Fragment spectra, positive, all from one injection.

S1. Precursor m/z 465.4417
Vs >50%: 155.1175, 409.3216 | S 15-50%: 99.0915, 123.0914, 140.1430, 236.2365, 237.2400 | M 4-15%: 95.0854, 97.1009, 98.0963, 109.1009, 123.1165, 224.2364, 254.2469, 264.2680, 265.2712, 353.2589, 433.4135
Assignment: Low-mass fragments fit 140.1430 C9H18N+, 123.1165 C9H15+, 123.0914 C7H11N2+, 109.1009 C8H13+, 99.0915 C5H11N2+, 98.0963 C6H12N+, 95.0854 C7H11+. No formula scored well. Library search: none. RT = 48.5 min

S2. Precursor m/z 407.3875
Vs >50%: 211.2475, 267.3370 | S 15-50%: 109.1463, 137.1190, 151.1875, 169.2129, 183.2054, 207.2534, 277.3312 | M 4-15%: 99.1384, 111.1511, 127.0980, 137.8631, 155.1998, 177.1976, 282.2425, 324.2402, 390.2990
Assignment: Ion formula C27H51O2+; adduct and structure open. This scan alone may not settle the call. Some main peaks are unassigned, so the spectrum may be mixed. RT = 48.6 min

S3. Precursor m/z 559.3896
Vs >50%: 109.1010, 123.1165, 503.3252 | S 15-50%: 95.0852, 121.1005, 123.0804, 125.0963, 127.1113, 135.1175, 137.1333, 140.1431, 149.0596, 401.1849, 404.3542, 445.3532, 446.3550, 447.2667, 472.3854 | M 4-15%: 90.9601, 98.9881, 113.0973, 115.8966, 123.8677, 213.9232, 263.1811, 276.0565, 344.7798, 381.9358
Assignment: Losses from the precursor: C4H8 to 503.3252. Low-mass fragments fit 140.1431 C9H18N+, 137.1333 C10H17+, 135.1175 C10H15+, 125.0963 C8H13O+, 123.1165 C9H15+, 121.1005 C9H13+, 109.1010 C8H13+, 95.0852 C7H11+. No formula scored well. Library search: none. RT = 49.9 min

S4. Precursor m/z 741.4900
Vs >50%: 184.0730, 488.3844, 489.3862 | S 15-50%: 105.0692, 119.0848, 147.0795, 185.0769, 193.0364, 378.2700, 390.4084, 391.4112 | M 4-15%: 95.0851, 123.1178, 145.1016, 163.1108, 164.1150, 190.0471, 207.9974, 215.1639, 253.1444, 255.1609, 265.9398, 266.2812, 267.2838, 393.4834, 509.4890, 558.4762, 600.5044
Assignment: Low-mass fragments fit 145.1016 C11H13+, 119.0848 C9H11+, 105.0692 C8H9+, 95.0851 C7H11+. No formula scored well. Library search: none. RT = 48.7 min

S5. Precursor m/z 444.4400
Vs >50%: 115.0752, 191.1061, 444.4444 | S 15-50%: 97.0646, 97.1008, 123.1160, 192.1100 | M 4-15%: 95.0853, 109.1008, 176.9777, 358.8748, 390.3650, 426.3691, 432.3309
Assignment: Best ion formula, uncertain: C27H58NO3+. This scan alone may not settle the call. RT = 49.8 min.
Annotated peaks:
- 444.4444 precursor
- 123.1160 C9H15+
- 115.0752 C6H11O2+
- 109.1008 C8H13+
- 97.1008 C7H13+
- 97.0646 C6H9O+
- 95.0853 C7H11+

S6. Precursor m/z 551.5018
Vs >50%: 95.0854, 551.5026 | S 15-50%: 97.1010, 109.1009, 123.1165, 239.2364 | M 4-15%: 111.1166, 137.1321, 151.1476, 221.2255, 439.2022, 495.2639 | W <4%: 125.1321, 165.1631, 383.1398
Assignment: Ion formula C35H67O4+; adduct and structure open. Likely class: Glycerolipids. RT = 49.4 min.
Annotated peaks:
- 551.5026 precursor
- 239.2364 C16H31O+
- 221.2255 C16H29+
- 165.1631 C12H21+
- 151.1476 C11H19+
- 137.1321 C10H17+
- 125.1321 C9H17+
- 123.1165 C9H15+
- 111.1166 C8H15+
- 109.1009 C8H13+
- 97.1010 C7H13+
- 95.0854 C7H11+

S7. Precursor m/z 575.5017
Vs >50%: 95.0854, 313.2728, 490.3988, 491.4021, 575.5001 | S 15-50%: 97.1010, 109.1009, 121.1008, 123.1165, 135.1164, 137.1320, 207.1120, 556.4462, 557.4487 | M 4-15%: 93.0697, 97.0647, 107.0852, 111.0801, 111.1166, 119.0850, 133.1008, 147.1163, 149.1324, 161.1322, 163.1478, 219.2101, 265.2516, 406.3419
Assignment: Ion C37H67O4+, likely [M+H-H2O]+ of C37H68O5; structure open. Likely class: Glycerolipids. RT = 49.0 min.
Annotated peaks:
- 575.5001 precursor
- 490.3988 C31H54O4+•
- 406.3419 C26H46O3+•
- 313.2728 C19H37O3+
- 265.2516 C18H33O+
- 219.2101 C16H27+
- 163.1478 C12H19+
- 161.1322 C12H17+
- 149.1324 C11H17+
- 147.1163 C11H15+
- 137.1320 C10H17+
- 135.1164 C10H15+
- 133.1008 C10H13+
- 123.1165 C9H15+
- 121.1008 C9H13+
- 119.0850 C9H11+
- 111.1166 C8H15+
- 111.0801 C7H11O+
- 109.1009 C8H13+
- 107.0852 C8H11+
- 97.1010 C7H13+
- 97.0647 C6H9O+
- 95.0854 C7H11+
- 93.0697 C7H9+

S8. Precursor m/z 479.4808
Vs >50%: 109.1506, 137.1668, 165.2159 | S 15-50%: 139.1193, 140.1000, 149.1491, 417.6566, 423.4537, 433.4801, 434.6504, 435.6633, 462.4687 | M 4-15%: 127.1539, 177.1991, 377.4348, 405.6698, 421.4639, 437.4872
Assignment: Best ion formula, uncertain: C32H63O2+. This scan alone may not settle the call. Some main peaks are unassigned, so the spectrum may be mixed. RT = 49.3 min

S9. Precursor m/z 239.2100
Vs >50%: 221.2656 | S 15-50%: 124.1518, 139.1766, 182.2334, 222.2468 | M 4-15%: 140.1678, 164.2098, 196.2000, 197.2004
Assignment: Ion formula C14H27N2O+; adduct and structure open. This scan alone may not settle the call. Some main peaks are unassigned, so the spectrum may be mixed. RT = 49.8 min

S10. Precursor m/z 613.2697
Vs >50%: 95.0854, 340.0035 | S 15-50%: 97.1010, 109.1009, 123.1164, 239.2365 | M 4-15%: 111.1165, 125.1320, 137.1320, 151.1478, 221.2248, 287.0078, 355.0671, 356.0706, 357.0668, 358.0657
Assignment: Low-mass fragments fit 137.1320 C10H17+, 125.1320 C9H17+, 123.1164 C9H15+, 111.1165 C8H15+, 109.1009 C8H13+, 97.1010 C7H13+, 95.0854 C7H11+. No formula scored well. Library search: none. RT = 49.1 min

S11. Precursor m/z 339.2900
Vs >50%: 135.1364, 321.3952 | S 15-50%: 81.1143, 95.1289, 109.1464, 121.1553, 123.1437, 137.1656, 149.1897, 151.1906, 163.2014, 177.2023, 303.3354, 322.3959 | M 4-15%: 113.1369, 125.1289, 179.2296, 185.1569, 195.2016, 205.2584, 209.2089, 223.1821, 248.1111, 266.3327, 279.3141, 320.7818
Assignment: Ion formula C21H39O3+; adduct and structure open. This scan alone may not settle the call. Some main peaks are unassigned, so the spectrum may be mixed. RT = 49.1 min

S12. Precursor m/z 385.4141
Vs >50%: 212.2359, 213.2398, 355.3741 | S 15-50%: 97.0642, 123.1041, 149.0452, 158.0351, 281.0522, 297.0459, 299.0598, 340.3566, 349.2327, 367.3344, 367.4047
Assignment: Losses from the precursor: H2O to 367.4047, C2H7N to 340.3566. No formula scored well. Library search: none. RT = 49.6 min

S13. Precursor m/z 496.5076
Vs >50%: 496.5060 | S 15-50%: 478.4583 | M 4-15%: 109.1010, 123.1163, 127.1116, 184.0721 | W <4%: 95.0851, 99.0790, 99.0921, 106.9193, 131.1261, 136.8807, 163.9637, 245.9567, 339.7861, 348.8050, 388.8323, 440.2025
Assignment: Low-mass fragments fit 123.1163 C9H15+, 109.1010 C8H13+, 99.0921 C5H11N2+, 95.0851 C7H11+. No formula scored well. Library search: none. RT = 48.9 min

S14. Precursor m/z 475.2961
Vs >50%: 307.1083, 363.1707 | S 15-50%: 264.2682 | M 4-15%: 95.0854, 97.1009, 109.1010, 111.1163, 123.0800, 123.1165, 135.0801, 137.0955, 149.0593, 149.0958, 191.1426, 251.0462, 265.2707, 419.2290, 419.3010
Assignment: Best ion formula, uncertain: C28H44O4P+. RT = 49.0 min.
Annotated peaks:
- 363.1707 C20H28O4P+ (loss of C8H16)
- 307.1083 C16H20O4P+ (loss of C12H24)
- 251.0462 C12H12O4P+
- 191.1426 C13H19O+
- 149.0958 C10H13O+
- 137.0955 C9H13O+
- 135.0801 C9H11O+
- 123.1165 C9H15+
- 123.0800 C8H11O+
- 111.1163 C8H15+
- 109.1010 C8H13+
- 97.1009 C7H13+
- 95.0854 C7H11+
Ranked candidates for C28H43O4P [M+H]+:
- CC(C)(C)CC(C)(C)c1ccc(OP(=O)(O)Oc2ccc(C(C)(C)CC(C)(C)C)cc2)cc1, p=21%
- bis(2,4-ditert-butylphenyl) hydrogen phosphate, CC(C)(C)c1ccc(OP(=O)(O)Oc2ccc(C(C)(C)C)cc2C(C)(C)C)c(C(C)(C)C)c1, p=16%
- CC(C)(C)CC(C)(C)c1ccccc1OP(=O)(O)Oc1ccccc1C(C)(C)CC(C)(C)C, p=3%
- none of these, p=60%

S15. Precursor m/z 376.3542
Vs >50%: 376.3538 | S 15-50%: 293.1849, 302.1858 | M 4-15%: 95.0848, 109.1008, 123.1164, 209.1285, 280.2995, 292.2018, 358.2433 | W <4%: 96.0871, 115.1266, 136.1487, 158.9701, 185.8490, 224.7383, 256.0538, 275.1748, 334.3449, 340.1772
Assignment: Losses from the precursor: C2H2O to 334.3449. Low-mass fragments fit 123.1164 C9H15+, 109.1008 C8H13+, 95.0848 C7H11+. No formula scored well. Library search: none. RT = 49.5 min

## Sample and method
Sample origin: Homo sapiens
Instrument: LTQ Orbitrap Velos
Study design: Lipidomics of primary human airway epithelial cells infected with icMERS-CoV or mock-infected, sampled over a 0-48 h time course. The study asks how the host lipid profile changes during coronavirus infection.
Material: primary human airway epithelial cells
Time: 12 h
Treatment: icMERS-CoV infection
Method: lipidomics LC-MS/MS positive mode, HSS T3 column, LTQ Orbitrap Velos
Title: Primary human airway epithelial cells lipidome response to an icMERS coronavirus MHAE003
